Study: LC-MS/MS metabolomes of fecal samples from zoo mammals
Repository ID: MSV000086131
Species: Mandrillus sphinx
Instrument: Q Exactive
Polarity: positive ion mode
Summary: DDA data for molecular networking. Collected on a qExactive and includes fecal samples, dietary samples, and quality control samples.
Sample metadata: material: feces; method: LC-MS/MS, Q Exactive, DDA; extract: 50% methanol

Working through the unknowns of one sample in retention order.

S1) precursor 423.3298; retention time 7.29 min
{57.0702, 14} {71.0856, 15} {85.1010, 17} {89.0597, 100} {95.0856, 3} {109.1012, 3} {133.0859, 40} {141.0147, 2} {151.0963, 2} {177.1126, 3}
[M+H]+ of C22H46O7; a weak lead is CCCCCCCCCCOCCOCCOCCOCCOCCOCCO or something close to it. Class: Organooxygen compounds. Estimated probability 0.59.
Candidates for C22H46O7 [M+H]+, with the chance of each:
  0.59 CCCCCCCCCCOCCOCCOCCOCCOCCOCCO
  0.41 none of these
Peak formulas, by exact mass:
  57.0702: C4H9+
  71.0856: C5H11+
  85.1010: C6H13+
  89.0597: C4H9O2+
  133.0859: C6H13O3+

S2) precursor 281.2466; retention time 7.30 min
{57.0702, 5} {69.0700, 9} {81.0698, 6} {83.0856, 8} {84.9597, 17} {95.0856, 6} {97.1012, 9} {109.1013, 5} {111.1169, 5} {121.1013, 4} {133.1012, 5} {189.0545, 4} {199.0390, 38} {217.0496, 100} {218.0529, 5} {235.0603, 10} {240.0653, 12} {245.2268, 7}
Composition C18H33O2+; not identified further. Much of the strong signal is not assigned to this ion.

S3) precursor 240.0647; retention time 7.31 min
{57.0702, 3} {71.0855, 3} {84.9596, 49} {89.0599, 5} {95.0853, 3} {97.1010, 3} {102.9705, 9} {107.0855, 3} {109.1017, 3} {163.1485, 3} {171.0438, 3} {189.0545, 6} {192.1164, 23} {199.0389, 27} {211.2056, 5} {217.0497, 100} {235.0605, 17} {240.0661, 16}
Reads as calcium adduct ion (CaC8H14N3O3+). Estimated probability 0.84.

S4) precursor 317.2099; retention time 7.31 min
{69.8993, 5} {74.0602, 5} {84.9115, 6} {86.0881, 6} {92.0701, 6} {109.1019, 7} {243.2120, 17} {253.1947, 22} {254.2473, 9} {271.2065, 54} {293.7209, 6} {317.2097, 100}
Composition C20H29O3+; not identified further.

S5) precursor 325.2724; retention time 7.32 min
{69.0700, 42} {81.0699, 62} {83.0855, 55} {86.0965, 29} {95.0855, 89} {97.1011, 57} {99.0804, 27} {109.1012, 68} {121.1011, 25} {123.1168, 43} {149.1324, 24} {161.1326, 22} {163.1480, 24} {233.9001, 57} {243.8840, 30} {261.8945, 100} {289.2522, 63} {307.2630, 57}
Mass differences fit H2O to 307.2630, 2 H2O to 289.2522. Low-mass fragments fit 163.1480 C12H19+, 149.1324 C11H17+, 123.1168 C9H15+, 121.1011 C9H13+, 109.1012 C8H13+, 99.0804 C6H11O+, 97.1011 C7H13+, 95.0855 C7H11+, 86.0965 C5H12N+, 83.0855 C6H11+, 81.0699 C6H9+, 69.0700 C5H9+. Commonly read as 86.0965 (leucine or isoleucine immonium), though other structures fit.

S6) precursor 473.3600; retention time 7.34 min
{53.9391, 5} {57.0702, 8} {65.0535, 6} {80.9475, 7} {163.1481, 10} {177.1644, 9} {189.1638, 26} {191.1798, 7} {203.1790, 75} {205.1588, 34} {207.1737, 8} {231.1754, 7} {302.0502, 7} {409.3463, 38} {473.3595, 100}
[M+H]+ of C30H48O4; a weak lead is Maslinic acid, CC1(C)CCC2(C(=O)O)CCC3(C)C(=CCC4C5(C)CC(O)C(O)C(C)(C)C5CCC43C)C2C1 or something close to it. Class: Prenol lipids. Estimated probability 0.51.
Peak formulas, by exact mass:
  57.0702: C4H9+
  163.1481: C12H19+
  177.1644: C13H21+
  189.1638: C14H21+
  191.1798: C14H23+
  203.1790: C15H23+
  205.1588: C14H21O+
  207.1737: C14H23O+
  409.3463: C29H45O+ loss of CH2O2 + H2O
  473.3595: C30H49O4+ (precursor)

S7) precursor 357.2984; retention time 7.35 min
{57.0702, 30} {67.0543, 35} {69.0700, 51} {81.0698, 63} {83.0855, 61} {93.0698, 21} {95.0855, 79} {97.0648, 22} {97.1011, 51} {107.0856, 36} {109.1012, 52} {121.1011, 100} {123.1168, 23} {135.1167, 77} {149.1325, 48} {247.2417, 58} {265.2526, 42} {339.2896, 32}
A weak lead: MG 18:1, C21H40O4, [M+H]+. Estimated probability 0.51.
Peak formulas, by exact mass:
  57.0702: C4H9+
  67.0543: C5H7+
  69.0700: C5H9+
  81.0698: C6H9+
  83.0855: C6H11+
  93.0698: C7H9+
  95.0855: C7H11+
  97.0648: C6H9O+
  97.1011: C7H13+
  107.0856: C8H11+
  109.1012: C8H13+
  121.1011: C9H13+
  123.1168: C9H15+
  135.1167: C10H15+
  149.1325: C11H17+
  247.2417: C18H31+ loss of C3H10O4
  265.2526: C18H33O+ loss of C3H8O3
  339.2896: C21H39O3+ loss of H2O

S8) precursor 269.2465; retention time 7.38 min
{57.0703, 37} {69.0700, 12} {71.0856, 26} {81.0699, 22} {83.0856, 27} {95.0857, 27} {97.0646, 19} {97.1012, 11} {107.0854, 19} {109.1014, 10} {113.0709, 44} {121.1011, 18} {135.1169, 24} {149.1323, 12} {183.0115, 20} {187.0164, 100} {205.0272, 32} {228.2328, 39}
Best ion formula, uncertain: C17H33O2+. Estimated probability 0.88.
Peak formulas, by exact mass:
  57.0703: C4H9+
  69.0700: C5H9+
  71.0856: C5H11+ loss of C12H22O2
  81.0699: C6H9+ loss of C11H24O2
  83.0856: C6H11+ loss of C11H22O2
  95.0857: C7H11+ loss of C10H22O2
  97.0646: C6H9O+ loss of C11H24O
  97.1012: C7H13+ loss of C10H20O2
  107.0854: C8H11+ loss of C9H22O2
  109.1014: C8H13+ loss of C9H20O2
  121.1011: C9H13+ loss of C8H20O2
  135.1169: C10H15+ loss of C7H18O2

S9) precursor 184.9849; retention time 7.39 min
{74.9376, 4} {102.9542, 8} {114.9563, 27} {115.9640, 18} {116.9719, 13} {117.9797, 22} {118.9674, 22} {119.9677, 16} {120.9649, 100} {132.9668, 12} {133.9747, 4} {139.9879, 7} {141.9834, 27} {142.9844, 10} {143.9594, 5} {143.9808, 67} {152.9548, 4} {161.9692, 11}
Likely inorganic or metal-containing ion. Estimated probability 0.80.

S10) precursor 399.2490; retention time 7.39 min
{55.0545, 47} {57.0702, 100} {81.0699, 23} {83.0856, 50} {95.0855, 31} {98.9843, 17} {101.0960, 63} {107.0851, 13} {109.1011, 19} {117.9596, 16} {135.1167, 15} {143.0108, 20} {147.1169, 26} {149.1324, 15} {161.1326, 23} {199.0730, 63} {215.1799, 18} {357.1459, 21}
Tentatively Tri(butoxyethyl)phosphate, CCCCOCCOP(=O)(OCCOCCCC)OCCOCCCC (C18H39O7P, [M+H]+). Estimated probability 0.66.
Candidates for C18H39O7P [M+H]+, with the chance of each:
  0.66 Tri(butoxyethyl)phosphate, CCCCOCCOP(=O)(OCCOCCCC)OCCOCCCC
  0.03 tris[2-(2-methylpropoxy)ethyl] phosphate, CC(C)COCCOP(=O)(OCCOCC(C)C)OCCOCC(C)C
  0.03 tris(2-butan-2-yloxyethyl) phosphate, CCC(C)OCCOP(=O)(OCCOC(C)CC)OCCOC(C)CC
  0.28 none of these
Peak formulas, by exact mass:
  55.0545: C4H7+
  57.0702: C4H9+
  81.0699: C6H9+
  83.0856: C6H11+
  95.0855: C7H11+
  98.9843: H4O4P+
  101.0960: C6H13O+
  107.0851: C8H11+
  109.1011: C8H13+
  135.1167: C10H15+
  143.0108: C2H8O5P+
  147.1169: C11H15+
  149.1324: C11H17+
  161.1326: C12H17+
  199.0730: C6H16O5P+
  215.1799: C16H23+ loss of C2H17O7P

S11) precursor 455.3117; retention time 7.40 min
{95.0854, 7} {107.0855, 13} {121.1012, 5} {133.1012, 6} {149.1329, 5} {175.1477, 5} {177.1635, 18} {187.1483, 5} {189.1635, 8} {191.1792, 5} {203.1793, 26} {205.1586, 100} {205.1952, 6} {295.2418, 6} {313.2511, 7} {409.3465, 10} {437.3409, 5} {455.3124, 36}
Best ion formula, uncertain: C27H44NaO4+. This ion alone may not settle the call. Estimated probability 0.90.
Peak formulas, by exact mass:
  95.0854: C7H11+
  107.0855: C8H11+
  121.1012: C9H13+
  133.1012: C10H13+
  149.1329: C11H17+
  175.1477: C13H19+
  177.1635: C13H21+
  187.1483: C14H19+
  189.1635: C14H21+
  191.1792: C14H23+
  203.1793: C15H23+
  205.1586: C14H21O+
  205.1952: C15H25+
  295.2418: C22H31+ loss of C5H13NaO4
  313.2511: C20H34NaO+ loss of C7H10O3
  455.3124: C27H44NaO4+ (precursor)

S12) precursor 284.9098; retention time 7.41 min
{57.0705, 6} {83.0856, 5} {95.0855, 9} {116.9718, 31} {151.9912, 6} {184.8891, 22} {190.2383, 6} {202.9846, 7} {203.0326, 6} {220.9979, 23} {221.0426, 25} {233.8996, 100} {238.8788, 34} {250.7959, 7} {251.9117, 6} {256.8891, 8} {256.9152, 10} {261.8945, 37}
Likely inorganic or metal-containing ion. Estimated probability 0.80.

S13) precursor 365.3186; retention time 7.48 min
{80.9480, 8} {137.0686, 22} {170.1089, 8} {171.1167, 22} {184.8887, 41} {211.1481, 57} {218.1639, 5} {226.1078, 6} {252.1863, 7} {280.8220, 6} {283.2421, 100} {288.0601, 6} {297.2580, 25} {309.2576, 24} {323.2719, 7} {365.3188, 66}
Best ion formula, uncertain: C27H41+. This scan alone may not settle the call. Estimated probability 0.88.
Peak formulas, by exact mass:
  171.1167: C13H15+ loss of C14H26
  211.1481: C16H19+ loss of C11H22
  283.2421: C21H31+ loss of C6H10
  297.2580: C22H33+ loss of C5H8
  309.2576: C23H33+ loss of C4H8
  365.3188: C27H41+ (precursor)

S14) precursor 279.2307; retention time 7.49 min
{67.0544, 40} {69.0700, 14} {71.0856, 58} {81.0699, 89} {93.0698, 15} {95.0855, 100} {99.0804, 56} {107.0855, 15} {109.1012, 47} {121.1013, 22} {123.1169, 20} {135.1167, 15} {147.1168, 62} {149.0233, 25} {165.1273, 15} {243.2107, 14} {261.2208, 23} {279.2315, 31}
Composition C18H31O2+; not identified further. Class: Fatty Acyls. Estimated probability 1.00.
Peak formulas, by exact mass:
  67.0544: C5H7+
  69.0700: C5H9+
  71.0856: C5H11+
  81.0699: C6H9+ loss of C12H22O2
  93.0698: C7H9+ loss of C11H22O2
  95.0855: C7H11+ loss of C11H20O2
  99.0804: C6H11O+ loss of C12H20O
  107.0855: C8H11+ loss of C10H20O2
  109.1012: C8H13+ loss of C10H18O2
  121.1013: C9H13+ loss of C9H18O2
  123.1169: C9H15+ loss of C9H16O2
  135.1167: C10H15+ loss of C8H16O2
  147.1168: C11H15+ loss of C7H16O2
  165.1273: C11H17O+ loss of C7H14O
  243.2107: C18H27+ loss of 2 H2O
  261.2208: C18H29O+ loss of H2O
  279.2315: C18H31O2+ (precursor)

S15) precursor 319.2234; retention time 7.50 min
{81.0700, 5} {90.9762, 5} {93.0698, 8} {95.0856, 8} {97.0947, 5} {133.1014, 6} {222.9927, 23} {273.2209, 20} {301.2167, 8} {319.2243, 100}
Low-mass fragments fit 95.0856 C7H11+, 93.0698 C7H9+, 81.0700 C6H9+.

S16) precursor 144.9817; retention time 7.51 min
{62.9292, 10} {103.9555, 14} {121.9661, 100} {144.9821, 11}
Likely inorganic or metal-containing ion. Estimated probability 0.80.

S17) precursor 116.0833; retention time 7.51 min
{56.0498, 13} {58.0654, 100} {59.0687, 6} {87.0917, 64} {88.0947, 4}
Low-mass fragments fit 58.0654 C3H8N+, 56.0498 C3H6N+.

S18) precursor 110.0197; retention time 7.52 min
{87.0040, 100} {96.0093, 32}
Reads as magnesium adduct ion (MgC2H4N3O+). This scan alone may not settle the call. Estimated probability 0.90.

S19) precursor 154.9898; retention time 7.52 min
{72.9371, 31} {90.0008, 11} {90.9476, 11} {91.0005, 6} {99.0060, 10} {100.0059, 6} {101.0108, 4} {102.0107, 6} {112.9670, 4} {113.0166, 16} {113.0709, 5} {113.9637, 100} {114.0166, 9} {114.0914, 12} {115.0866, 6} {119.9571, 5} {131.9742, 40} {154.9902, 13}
Reads as iron adduct ion (FeC4H7N2O+). Estimated probability 0.91.

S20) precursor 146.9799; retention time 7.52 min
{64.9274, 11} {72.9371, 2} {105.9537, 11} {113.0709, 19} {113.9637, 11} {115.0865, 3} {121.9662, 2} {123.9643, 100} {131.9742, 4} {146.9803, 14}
Likely inorganic or metal-containing ion. Estimated probability 0.80.

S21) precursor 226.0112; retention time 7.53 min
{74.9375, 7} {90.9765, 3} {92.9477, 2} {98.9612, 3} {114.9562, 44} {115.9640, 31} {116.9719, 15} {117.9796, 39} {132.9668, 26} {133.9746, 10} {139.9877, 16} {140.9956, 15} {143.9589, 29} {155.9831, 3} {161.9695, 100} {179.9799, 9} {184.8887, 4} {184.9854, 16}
Likely inorganic or metal-containing ion. Estimated probability 0.80.

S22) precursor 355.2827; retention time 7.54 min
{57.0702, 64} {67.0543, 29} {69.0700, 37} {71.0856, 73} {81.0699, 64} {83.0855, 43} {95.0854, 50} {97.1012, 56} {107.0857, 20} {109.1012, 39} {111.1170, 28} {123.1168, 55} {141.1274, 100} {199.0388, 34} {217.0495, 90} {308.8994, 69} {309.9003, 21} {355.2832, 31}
Best ion formula, uncertain: C21H39O4+. Estimated probability 0.70.
Peak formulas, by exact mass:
  57.0702: C4H9+
  67.0543: C5H7+
  69.0700: C5H9+
  71.0856: C5H11+
  81.0699: C6H9+
  83.0855: C6H11+
  95.0854: C7H11+
  97.1012: C7H13+
  107.0857: C8H11+
  109.1012: C8H13+
  111.1170: C8H15+
  123.1168: C9H15+
  141.1274: C9H17O+
  355.2832: C21H39O4+ (precursor)

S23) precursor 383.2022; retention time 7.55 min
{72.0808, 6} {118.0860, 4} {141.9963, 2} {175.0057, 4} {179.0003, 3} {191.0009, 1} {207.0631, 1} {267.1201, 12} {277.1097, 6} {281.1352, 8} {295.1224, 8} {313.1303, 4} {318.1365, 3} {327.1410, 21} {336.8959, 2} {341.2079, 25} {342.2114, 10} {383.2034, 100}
Composition C18H32NaO7+; not identified further.

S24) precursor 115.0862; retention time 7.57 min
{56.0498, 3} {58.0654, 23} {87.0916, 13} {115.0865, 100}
Ion C5H11N2O+, likely [M+H]+ of C5H10N2O; structure open. Estimated probability 0.90.
Candidates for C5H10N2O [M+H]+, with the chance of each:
  0.34 1,3-Dimethyl-2-imidazolidinone, CN1CCN(C)C1=O
  0.07 1-methylpiperazin-2-one, CN1CCNCC1=O
  0.59 none of these
Peak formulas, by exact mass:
  56.0498: C3H6N+ loss of C2H5NO
  58.0654: C3H8N+ loss of C2H3NO
  87.0916: C4H11N2+ loss of CO
  115.0865: C5H11N2O+ (precursor)

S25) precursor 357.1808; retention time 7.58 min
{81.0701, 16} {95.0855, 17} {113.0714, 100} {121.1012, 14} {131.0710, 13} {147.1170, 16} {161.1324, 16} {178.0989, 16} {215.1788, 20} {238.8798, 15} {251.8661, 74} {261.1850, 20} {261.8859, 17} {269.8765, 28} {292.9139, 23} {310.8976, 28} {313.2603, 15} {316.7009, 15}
Best ion formula, uncertain: C20H30KO3+. This ion alone may not settle the call.
